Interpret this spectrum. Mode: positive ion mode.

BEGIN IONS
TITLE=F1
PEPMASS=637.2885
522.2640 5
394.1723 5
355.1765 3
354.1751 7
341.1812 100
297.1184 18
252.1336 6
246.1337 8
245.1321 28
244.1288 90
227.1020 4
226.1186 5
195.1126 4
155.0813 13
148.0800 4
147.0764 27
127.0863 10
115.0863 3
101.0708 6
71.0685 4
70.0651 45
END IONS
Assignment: Ranked ion formulas (unconfirmed): C30H45N4O9S+ (score 0.13, explains 95%). Fragments with one fitting formula: 155.0813 C7H11N2O2+, 147.0764 C5H11N2O3+, 127.0863 C6H11N2O+, 101.0708 C4H9N2O+, 70.0651 C4H8N+. Observed at 7.5 min.

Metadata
Species: Homo sapiens
Preparation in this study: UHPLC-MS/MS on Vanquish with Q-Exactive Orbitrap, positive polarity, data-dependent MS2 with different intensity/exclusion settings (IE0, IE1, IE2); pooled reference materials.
Material: saliva
Method: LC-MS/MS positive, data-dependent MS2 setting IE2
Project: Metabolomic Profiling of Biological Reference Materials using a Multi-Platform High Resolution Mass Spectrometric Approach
